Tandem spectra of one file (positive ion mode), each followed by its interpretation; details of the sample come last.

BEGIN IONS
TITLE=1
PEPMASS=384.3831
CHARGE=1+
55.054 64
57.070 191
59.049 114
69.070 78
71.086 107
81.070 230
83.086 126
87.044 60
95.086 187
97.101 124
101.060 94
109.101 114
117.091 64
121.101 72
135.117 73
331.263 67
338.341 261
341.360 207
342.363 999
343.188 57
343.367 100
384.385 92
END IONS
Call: Best ion formula, uncertain: C24H50NO2+. Observed at 9.9 min.
Peak formulas, by exact mass: 384.385: C24H50NO2+ (precursor); 338.341: C22H44NO+; 135.117: C10H15+; 117.091: C6H13O2+; 109.101: C8H13+; 101.060: C5H9O2+; 97.101: C7H13+; 95.086: C7H11+; 87.044: C4H7O2+; 83.086: C6H11+; 81.070: C6H9+; 71.086: C5H11+; 69.070: C5H9+; 59.049: C3H7O+; 57.070: C4H9+; 55.054: C4H7+

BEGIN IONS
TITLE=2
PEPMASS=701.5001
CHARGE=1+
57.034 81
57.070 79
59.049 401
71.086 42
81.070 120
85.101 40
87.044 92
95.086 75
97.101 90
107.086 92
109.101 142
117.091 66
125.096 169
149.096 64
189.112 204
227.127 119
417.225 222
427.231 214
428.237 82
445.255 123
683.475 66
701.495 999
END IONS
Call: Fragments with one fitting formula: 149.096 C10H13O+, 117.091 C6H13O2+, 109.101 C8H13+, 107.086 C8H11+, 97.101 C7H13+, 95.086 C7H11+, 87.044 C4H7O2+, 85.101 C6H13+, 81.070 C6H9+, 71.086 C5H11+, 59.049 C3H7O+, 57.070 C4H9+, 57.034 C3H5O+. No formula scored well. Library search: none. Observed at 9.7 min.

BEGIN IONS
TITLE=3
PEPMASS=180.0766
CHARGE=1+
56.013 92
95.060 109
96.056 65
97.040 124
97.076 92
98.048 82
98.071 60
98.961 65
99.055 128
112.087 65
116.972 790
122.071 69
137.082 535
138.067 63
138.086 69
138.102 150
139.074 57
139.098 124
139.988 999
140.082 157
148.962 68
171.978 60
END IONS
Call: C8H10N3O2+; most likely C8H9N3O2 as [M+H]+. No structure assigned. Some main peaks are unassigned, so the spectrum may be mixed. Observed at 10.3 min.

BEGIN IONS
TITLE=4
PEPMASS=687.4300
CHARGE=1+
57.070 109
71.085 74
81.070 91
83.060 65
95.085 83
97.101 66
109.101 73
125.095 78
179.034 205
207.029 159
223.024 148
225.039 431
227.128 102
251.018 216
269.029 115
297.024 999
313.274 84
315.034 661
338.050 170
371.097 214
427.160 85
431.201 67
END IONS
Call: Fragments with one fitting formula: 109.101 C8H13+, 97.101 C7H13+, 95.085 C7H11+, 83.060 C4H7N2+, 81.070 C6H9+, 71.085 C5H11+, 57.070 C4H9+. No formula scored well. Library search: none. Observed at 9.3 min.

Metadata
Source given for the study: built environment
Mass spectrometer: Q Exactive
Extract: 50% ethanol
Method: C18 positive ESI Q Exactive Plus
Dataset: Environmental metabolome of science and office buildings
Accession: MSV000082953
